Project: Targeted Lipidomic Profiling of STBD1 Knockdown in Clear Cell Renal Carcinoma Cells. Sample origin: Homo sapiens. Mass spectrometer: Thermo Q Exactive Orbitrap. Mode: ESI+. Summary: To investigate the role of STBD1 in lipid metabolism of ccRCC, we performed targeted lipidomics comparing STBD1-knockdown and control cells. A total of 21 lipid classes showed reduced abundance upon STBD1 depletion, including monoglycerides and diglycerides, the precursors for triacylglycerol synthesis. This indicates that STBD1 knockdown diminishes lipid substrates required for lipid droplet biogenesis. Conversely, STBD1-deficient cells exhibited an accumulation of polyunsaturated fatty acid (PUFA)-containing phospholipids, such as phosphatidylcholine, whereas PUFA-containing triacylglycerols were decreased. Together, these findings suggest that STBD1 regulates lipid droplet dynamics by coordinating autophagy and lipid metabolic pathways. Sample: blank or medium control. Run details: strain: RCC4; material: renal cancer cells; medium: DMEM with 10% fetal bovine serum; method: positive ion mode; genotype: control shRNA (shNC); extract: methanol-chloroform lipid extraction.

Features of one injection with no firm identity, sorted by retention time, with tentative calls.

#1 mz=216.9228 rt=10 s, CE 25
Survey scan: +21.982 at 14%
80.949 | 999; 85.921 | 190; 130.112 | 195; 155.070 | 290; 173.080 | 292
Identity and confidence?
Reads as salt cluster ion (C2H2O4ClNa4+). A better scan would help confirm this.

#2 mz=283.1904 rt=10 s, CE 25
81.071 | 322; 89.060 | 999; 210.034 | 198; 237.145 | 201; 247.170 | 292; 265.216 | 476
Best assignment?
Ion formula probably C16H27O4+. A better scan would help confirm this. The spectrum may be mixed.
Peak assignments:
  m/z 81.071 C6H9+
  m/z 247.170 C16H23O2+ (2 H2O lost)

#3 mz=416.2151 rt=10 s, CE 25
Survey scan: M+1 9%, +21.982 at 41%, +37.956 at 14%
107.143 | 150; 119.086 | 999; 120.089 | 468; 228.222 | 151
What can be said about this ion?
Ion formula probably C24H31O6+. The selected precursor is its M+1 isotope peak.

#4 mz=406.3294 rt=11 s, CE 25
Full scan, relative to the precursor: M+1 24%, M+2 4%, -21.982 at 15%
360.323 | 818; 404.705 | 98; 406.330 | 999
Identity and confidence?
Ion formula probably C23H45NNaO3+. A better scan would help confirm this.

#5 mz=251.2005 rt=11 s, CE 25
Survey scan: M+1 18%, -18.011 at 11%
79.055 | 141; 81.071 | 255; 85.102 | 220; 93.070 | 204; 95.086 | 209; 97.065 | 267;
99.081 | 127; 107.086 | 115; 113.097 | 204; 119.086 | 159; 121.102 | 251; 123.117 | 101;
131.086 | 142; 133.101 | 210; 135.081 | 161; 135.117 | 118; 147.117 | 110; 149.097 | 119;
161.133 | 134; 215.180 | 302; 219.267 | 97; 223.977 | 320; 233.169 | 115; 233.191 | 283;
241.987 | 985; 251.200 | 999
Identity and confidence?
Neutral losses: H2O to 233.191, 2 H2O to 215.180. By mass alone: 161.133 C12H17+, 149.097 C10H13O+, 135.117 C10H15+, 135.081 C9H11O+, 133.101 C10H13+, 123.117 C9H15+, 121.102 C9H13+, 119.086 C9H11+, 113.097 C7H13O+, 107.086 C8H11+, 99.081 C6H11O+, 97.065 C6H9O+, 95.086 C7H11+, 93.070 C7H9+, 85.102 C6H13+, 81.071 C6H9+, 79.055 C6H7+. No confident formula. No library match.

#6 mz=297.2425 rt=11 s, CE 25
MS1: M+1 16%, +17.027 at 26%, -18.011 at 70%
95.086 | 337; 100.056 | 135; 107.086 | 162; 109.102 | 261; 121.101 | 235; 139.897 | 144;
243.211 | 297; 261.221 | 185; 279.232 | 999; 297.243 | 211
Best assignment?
The ion is C18H33O3+.

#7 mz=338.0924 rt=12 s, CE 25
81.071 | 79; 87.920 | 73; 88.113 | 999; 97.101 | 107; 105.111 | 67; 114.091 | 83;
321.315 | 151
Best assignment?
By mass alone: 97.101 C7H13+, 88.113 C5H14N+, 81.071 C6H9+. No confident formula. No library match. The spectrum may be mixed.

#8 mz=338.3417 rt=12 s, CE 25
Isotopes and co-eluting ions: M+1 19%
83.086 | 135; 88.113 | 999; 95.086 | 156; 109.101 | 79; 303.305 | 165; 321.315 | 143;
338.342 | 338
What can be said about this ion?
Probably FA 22:1 amide, C22H43NO, as [M+H]+.
Peak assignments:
  m/z 83.086 C6H11+
  m/z 88.113 C5H14N+
  m/z 95.086 C7H11+
  m/z 109.101 C8H13+
  m/z 303.305 C22H39+ (H2O + NH3 lost)
  m/z 338.342 C22H44NO+ (precursor)

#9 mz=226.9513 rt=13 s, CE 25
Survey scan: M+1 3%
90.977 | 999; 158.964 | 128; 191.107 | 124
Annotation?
Reads as salt cluster ion (C3HO4F3Na3+).

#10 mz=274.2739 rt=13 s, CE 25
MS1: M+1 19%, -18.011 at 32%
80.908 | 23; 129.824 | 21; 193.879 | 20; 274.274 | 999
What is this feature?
Ion formula probably C16H36NO2+.

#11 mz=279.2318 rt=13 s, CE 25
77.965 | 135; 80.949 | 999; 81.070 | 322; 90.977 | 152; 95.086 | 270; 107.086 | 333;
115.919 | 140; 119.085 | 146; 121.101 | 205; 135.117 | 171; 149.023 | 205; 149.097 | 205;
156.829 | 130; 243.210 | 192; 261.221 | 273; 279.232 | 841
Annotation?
By mass alone: 149.097 C10H13O+, 135.117 C10H15+, 121.101 C9H13+, 107.086 C8H11+, 95.086 C7H11+, 81.070 C6H9+. No confident formula. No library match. The spectrum may be mixed.

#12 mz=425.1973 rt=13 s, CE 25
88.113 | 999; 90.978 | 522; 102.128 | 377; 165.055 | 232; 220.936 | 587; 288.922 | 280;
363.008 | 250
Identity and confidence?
By mass alone: 102.128 C6H16N+, 88.113 C5H14N+. No confident formula. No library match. The spectrum may be mixed.

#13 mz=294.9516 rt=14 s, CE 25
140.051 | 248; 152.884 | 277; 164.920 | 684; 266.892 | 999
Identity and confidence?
Likely inorganic or metal-containing ion. The spectrum may be mixed.

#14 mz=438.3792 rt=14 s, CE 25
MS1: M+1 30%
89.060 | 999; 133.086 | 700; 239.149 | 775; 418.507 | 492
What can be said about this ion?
Likely formula C23H48O6 ([M+NH4]+, ion C23H52NO6+). A better scan would help confirm this.
Chance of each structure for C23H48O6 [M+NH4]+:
  2-[2-[2-[2-(2-tridecoxyethoxy)ethoxy]ethoxy]ethoxy]ethanol, CCCCCCCCCCCCCOCCOCCOCCOCCOCCO, p=0.30
  CCCCCCCCCCCC(C)OCCOCCOCCOCCOCCO (in silico), p=0.03
  none of these, p=0.67

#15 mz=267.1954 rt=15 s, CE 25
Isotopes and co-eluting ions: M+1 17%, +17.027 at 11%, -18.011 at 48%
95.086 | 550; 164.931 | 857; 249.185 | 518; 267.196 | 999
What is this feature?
Ion formula probably C16H27O3+. A better scan would help confirm this.

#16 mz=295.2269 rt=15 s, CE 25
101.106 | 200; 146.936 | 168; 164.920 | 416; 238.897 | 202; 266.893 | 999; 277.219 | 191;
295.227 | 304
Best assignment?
Ion formula probably C18H31O3+. A better scan would help confirm this. Much of the strong signal is not assigned to this ion. The spectrum may be mixed.
